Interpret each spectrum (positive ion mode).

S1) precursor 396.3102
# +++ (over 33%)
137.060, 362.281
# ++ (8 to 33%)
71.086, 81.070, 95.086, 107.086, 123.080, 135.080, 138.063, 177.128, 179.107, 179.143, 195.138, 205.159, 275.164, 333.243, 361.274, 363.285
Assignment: Ion C23H42NO4+, likely [M+NH4]+ of C23H38O4; structure open. RT 4.8 min.
Peak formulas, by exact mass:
m/z 362.281 C23H38O3+•
m/z 361.274 C23H37O3+ (H2O + NH3 lost)
m/z 333.243 C21H33O3+ (C2H9NO lost)
m/z 205.159 C14H21O+
m/z 195.138 C12H19O2+
m/z 179.143 C12H19O+
m/z 179.107 C11H15O2+
m/z 177.128 C12H17O+
m/z 137.060 C8H9O2+
m/z 135.080 C9H11O+
m/z 123.080 C8H11O+
m/z 107.086 C8H11+
m/z 95.086 C7H11+
m/z 81.070 C6H9+
m/z 71.086 C5H11+

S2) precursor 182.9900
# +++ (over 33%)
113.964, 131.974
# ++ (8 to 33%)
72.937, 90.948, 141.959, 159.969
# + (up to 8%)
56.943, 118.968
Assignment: Reads as inorganic or metal-containing ion. RT 4.8 min.

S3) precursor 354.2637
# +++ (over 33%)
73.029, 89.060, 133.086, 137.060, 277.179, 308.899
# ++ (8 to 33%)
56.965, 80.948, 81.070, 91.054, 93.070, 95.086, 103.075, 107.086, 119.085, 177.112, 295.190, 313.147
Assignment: Ion C20H36NO4+, likely [M+NH4]+ of C20H32O4; structure open. RT 4.8 min.
Peak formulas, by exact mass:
m/z 295.190 C17H27O4+ (C3H9N lost)
m/z 277.179 C17H25O3+ (C3H11NO lost)
m/z 137.060 C8H9O2+
m/z 119.085 C9H11+
m/z 107.086 C8H11+
m/z 103.075 C5H11O2+
m/z 95.086 C7H11+
m/z 93.070 C7H9+
m/z 91.054 C7H7+
m/z 81.070 C6H9+
m/z 73.029 C3H5O2+

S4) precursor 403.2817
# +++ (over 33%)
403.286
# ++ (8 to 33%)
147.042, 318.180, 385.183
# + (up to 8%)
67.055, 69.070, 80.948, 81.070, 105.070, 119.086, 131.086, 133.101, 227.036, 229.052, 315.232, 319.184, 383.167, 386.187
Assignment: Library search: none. No confident formula. By mass alone: 133.101 C10H13+, 131.086 C10H11+, 119.086 C9H11+, 105.070 C8H9+, 81.070 C6H9+, 69.070 C5H9+, 67.055 C5H7+. RT 4.8 min.

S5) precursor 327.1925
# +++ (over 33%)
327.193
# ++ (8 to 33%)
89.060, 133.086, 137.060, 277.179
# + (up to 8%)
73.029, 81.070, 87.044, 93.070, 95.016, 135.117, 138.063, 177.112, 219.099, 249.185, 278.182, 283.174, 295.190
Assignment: Best ion formula, uncertain: C19H28NaO3+. RT 4.8 min.
Peak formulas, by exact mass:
m/z 327.193 C19H28NaO3+ (precursor)
m/z 277.179 C17H25O3+ (C2H3Na lost)
m/z 249.185 C16H25O2+ (C3H3NaO lost)
m/z 219.099 C11H16NaO3+
m/z 137.060 C8H9O2+
m/z 135.117 C10H15+
m/z 93.070 C7H9+
m/z 87.044 C4H7O2+
m/z 81.070 C6H9+
m/z 73.029 C3H5O2+
Candidates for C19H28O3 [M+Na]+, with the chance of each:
1-(4-hydroxy-3-methoxyphenyl)dodec-5-en-3-one, CCCCCCC=CCC(=O)CCc1ccc(O)c(OC)c1 (in silico) 0.13
none of these 0.87

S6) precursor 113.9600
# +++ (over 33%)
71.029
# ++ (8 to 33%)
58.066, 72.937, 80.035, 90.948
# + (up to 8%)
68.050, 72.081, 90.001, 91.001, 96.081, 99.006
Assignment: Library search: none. No confident formula. RT 4.8 min.

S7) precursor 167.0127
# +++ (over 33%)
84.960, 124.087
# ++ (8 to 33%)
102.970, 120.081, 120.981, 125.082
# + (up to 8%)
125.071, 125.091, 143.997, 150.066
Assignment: Reads as inorganic or metal-containing ion. RT 4.8 min.

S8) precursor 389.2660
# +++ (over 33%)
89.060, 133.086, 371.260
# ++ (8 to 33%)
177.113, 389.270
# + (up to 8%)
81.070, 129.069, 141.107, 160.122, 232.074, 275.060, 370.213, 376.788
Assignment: Ion C22H38NaO4+, likely [M+Na]+ of C22H38O4; structure open. A better scan would help confirm this. RT 4.8 min.
Peak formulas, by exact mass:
m/z 389.270 C22H38NaO4+ (precursor)
m/z 129.069 C10H9+
m/z 81.070 C6H9+
Candidates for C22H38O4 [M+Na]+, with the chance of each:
C=CC(O)(CC=CC1C(O)CC(=O)C1CCCCCCCO)CCCC 0.20
CCCCCC(O)C=CC1C(CCCCCCC(=O)O)=C(CC)CC1O 0.06
7-[2-(3-hydroxydec-1-enyl)-5-oxocyclopentyl]heptanoic acid, CCCCCCCC(O)C=CC1CCC(=O)C1CCCCCCC(=O)O 0.05
CCCCC(C)(O)CC=CC1C(O)CC(=O)C1CCCCCCC(C)=O 0.04
CCC1CC(C)(C(O)C=CC2C(O)CC(=O)C2CCCCCCCO)C1 0.03
none of these 0.62

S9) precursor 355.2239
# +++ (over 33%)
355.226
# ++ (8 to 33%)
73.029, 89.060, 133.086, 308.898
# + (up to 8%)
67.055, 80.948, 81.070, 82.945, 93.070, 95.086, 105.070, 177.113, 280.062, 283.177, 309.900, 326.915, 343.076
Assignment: Best ion formula, uncertain: C21H32NaO3+. A better scan would help confirm this. RT 4.8 min.
Peak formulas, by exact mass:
m/z 355.226 C21H32NaO3+ (precursor)
m/z 105.070 C8H9+
m/z 95.086 C7H11+
m/z 93.070 C7H9+
m/z 81.070 C6H9+
m/z 73.029 C3H5O2+
m/z 67.055 C5H7+
Candidates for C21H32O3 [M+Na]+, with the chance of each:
17alpha-hydroxypregnenolone, CC(=O)C1(O)CCC2C3CC=C4CC(O)CCC4(C)C3CCC21C 0.18
Alfaxalone, CC(=O)C1CCC2C3CCC4CC(O)CCC4(C)C3C(=O)CC12C 0.05
21-Hydroxypregnenolone, CC12CCC(O)CC1=CCC1C2CCC2(C)C(C(=O)CO)CCC12 0.03
none of these 0.74

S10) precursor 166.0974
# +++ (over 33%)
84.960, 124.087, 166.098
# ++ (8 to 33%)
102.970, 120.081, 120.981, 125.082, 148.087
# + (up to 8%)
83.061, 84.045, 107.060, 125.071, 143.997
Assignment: Ion C8H12N3O+, likely [M+H]+ of C8H11N3O; structure open. RT 4.9 min.

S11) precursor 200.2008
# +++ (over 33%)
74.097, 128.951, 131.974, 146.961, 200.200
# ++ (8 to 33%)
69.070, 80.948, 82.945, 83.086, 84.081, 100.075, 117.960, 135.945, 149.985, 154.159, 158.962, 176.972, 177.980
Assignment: Composition C12H26NO+; not identified further. A better scan would help confirm this. Some main peaks are unassigned, so the spectrum may be mixed. RT 4.9 min.

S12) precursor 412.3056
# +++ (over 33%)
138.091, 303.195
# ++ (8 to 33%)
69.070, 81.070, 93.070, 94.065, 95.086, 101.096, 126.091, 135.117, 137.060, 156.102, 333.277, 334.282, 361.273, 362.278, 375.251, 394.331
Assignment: Best ion formula, uncertain: C23H42NO5+. A better scan would help confirm this. RT 4.9 min.
Peak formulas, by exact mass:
m/z 333.277 C22H37O2+ (CH5NO3 lost)
m/z 156.102 C8H14NO2+
m/z 138.091 C8H12NO+
m/z 137.060 C8H9O2+
m/z 135.117 C10H15+
m/z 126.091 C7H12NO+
m/z 101.096 C6H13O+
m/z 95.086 C7H11+
m/z 94.065 C6H8N+
m/z 93.070 C7H9+
m/z 81.070 C6H9+
m/z 69.070 C5H9+

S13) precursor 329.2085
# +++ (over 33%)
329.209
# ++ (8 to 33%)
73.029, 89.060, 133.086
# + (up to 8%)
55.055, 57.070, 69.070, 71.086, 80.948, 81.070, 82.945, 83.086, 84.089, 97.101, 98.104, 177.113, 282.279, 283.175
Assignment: Best ion formula, uncertain: C19H30NaO3+. RT 4.9 min.
Peak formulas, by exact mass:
m/z 329.209 C19H30NaO3+ (precursor)
m/z 97.101 C7H13+
m/z 83.086 C6H11+
m/z 81.070 C6H9+
m/z 73.029 C3H5O2+
m/z 71.086 C5H11+
m/z 69.070 C5H9+
m/z 57.070 C4H9+
m/z 55.055 C4H7+

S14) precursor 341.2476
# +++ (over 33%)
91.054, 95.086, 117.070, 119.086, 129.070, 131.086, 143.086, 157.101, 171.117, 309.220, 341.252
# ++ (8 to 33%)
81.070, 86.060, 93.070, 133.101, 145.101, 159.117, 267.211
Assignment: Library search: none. No confident formula. By mass alone: 171.117 C13H15+, 159.117 C12H15+, 157.101 C12H13+, 145.101 C11H13+, 143.086 C11H11+, 133.101 C10H13+, 131.086 C10H11+, 129.070 C10H9+, 119.086 C9H11+, 117.070 C9H9+, 95.086 C7H11+, 93.070 C7H9+, 91.054 C7H7+, 86.060 C4H8NO+, 81.070 C6H9+. Possible markers: 91.054 (benzyl or tropylium). RT 4.9 min.

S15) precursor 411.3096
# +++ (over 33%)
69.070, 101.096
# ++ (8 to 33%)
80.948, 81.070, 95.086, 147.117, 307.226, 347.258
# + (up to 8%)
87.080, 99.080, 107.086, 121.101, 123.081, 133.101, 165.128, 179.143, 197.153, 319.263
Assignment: Best ion formula, uncertain: C24H43O5+. RT 5.0 min.
Peak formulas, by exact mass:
m/z 347.258 C22H35O3+ (C2H8O2 lost)
m/z 319.263 C21H35O2+ (C3H8O3 lost)
m/z 307.226 C19H31O3+
m/z 197.153 C12H21O2+
m/z 179.143 C12H19O+
m/z 165.128 C11H17O+
m/z 147.117 C11H15+
m/z 133.101 C10H13+
m/z 123.081 C8H11O+
m/z 121.101 C9H13+
m/z 107.086 C8H11+
m/z 101.096 C6H13O+
m/z 99.080 C6H11O+
m/z 95.086 C7H11+
m/z 87.080 C5H11O+
m/z 81.070 C6H9+
m/z 69.070 C5H9+

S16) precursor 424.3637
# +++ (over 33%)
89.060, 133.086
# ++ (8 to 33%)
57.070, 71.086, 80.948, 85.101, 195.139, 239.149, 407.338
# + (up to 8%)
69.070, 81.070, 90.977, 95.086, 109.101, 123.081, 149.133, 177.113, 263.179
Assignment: Tentatively Laureth-5, CCCCCCCCCCCCOCCOCCOCCOCCOCCO or a related isomer (C22H46O6, [M+NH4]+). RT 5.0 min.
Peak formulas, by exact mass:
m/z 407.338 C22H47O6+ (NH3 lost)
m/z 239.149 C10H23O6+
m/z 195.139 C12H19O2+
m/z 149.133 C11H17+
m/z 123.081 C8H11O+
m/z 109.101 C8H13+
m/z 95.086 C7H11+
m/z 85.101 C6H13+
m/z 81.070 C6H9+
m/z 71.086 C5H11+
m/z 69.070 C5H9+
m/z 57.070 C4H9+
Candidates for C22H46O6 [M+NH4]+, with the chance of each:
Laureth-5, CCCCCCCCCCCCOCCOCCOCCOCCOCCO 0.67
CCCCCC(C)CCCCCOCCOCCOCCOCCOCCO 0.07
CCCCCCCCC(C)CCOCCOCCOCCOCCOCCO 0.06
CCCCCCC(C)CCCCOCCOCCOCCOCCOCCO 0.03
none of these 0.17

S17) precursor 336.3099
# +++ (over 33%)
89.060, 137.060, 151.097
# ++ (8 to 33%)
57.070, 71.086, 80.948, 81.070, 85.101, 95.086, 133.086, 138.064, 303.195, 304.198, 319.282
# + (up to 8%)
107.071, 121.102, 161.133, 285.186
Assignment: Likely Triethylene Glycol Monododecyl Ether, CCCCCCCCCCCCOCCOCCOCCO or a close isomer (C18H38O4, [M+NH4]+). Class: Organooxygen compounds. RT 5.0 min.
Peak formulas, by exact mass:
m/z 161.133 C12H17+
m/z 151.097 C6H15O4+
m/z 121.102 C9H13+
m/z 107.071 C4H11O3+
m/z 95.086 C7H11+
m/z 85.101 C6H13+
m/z 81.070 C6H9+
m/z 71.086 C5H11+
m/z 57.070 C4H9+
Candidates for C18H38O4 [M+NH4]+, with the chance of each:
Triethylene Glycol Monododecyl Ether, CCCCCCCCCCCCOCCOCCOCCO 0.74
2-[2-[2-(10-methylundecoxy)ethoxy]ethoxy]ethanol, CC(C)CCCCCCCCCOCCOCCOCCO 0.03
none of these 0.23

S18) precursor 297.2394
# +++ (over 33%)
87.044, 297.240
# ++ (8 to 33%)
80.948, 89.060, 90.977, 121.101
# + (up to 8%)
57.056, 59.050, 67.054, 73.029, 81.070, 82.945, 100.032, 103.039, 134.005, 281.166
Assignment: Likely 2-(2-dodecoxyethoxy)ethanol, CCCCCCCCCCCCOCCOCCO or a close isomer (C16H34O3, [M+Na]+). Another ion of the same compound would help confirm this. RT 5.0 min.
Peak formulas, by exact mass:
m/z 297.240 C16H34NaO3+ (precursor)
m/z 121.101 C9H13+
m/z 87.044 C4H7O2+
m/z 81.070 C6H9+
m/z 73.029 C3H5O2+
m/z 67.054 C5H7+
m/z 59.050 C3H7O+

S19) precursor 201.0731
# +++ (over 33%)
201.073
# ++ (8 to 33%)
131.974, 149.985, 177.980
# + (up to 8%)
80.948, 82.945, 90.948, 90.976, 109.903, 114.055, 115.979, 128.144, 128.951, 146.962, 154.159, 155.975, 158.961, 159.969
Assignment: Reads as inorganic or metal-containing ion. RT 5.0 min.

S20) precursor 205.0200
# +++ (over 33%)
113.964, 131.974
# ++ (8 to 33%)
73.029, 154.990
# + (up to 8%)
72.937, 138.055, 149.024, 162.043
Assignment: Reads as inorganic or metal-containing ion. RT 5.0 min.

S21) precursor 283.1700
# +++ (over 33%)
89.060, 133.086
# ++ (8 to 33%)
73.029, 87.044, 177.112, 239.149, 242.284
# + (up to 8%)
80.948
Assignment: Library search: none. No confident formula. By mass alone: 133.086 C6H13O3+, 89.060 C4H9O2+, 87.044 C4H7O2+, 73.029 C3H5O2+. Possible markers: 133.086 (polyethylene glycol unit), 89.060 (polyethylene glycol unit). RT 5.0 min.

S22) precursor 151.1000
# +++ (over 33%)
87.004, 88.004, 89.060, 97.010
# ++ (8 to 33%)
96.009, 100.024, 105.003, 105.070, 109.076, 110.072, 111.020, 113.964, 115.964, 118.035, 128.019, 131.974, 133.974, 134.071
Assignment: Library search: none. No confident formula. By mass alone: 105.070 C8H9+. RT 5.0 min.

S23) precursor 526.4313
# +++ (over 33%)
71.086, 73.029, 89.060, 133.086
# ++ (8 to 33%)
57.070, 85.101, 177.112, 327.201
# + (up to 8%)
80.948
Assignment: Tentatively CCCCCCCCCCCCCOCCOCCOCCOCCOCCOCCOCCO or a related isomer (C27H56O8, [M+NH4]+). Class: Organooxygen compounds. RT 5.0 min.
Peak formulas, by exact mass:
m/z 327.201 C14H31O8+
m/z 85.101 C6H13+
m/z 73.029 C3H5O2+
m/z 71.086 C5H11+
m/z 57.070 C4H9+
Candidates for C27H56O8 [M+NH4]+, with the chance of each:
CCCCCCCCCCCCCOCCOCCOCCOCCOCCOCCOCCO 0.70
CC(C)CCCCCCCCCCOCCOCCOCCOCCOCCOCCOCCO 0.04
none of these 0.26

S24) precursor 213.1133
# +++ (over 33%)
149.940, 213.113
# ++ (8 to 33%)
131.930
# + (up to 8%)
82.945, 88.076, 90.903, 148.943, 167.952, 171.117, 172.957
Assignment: Reads as inorganic or metal-containing ion. RT 5.0 min.

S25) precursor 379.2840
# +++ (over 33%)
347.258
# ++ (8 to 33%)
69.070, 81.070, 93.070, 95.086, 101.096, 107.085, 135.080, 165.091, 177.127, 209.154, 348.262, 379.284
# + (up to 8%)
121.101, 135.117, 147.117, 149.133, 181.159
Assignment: Ion C23H39O4+, likely [M+H]+ of C23H38O4; structure open. RT 5.1 min.
Peak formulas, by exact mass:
m/z 379.284 C23H39O4+ (precursor)
m/z 347.258 C22H35O3+ (CH4O lost)
m/z 209.154 C13H21O2+
m/z 181.159 C12H21O+
m/z 177.127 C12H17O+
m/z 165.091 C10H13O2+
m/z 149.133 C11H17+
m/z 147.117 C11H15+
m/z 135.117 C10H15+
m/z 135.080 C9H11O+
m/z 121.101 C9H13+
m/z 107.085 C8H11+
m/z 101.096 C6H13O+
m/z 95.086 C7H11+
m/z 93.070 C7H9+
m/z 81.070 C6H9+
m/z 69.070 C5H9+

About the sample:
Source given for the study: environmental samples
Acquired on: Q Exactive
Preparation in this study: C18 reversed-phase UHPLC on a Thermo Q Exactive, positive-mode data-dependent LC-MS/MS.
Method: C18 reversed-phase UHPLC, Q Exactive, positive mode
Data set: EMP 500 Metabolomics
Repository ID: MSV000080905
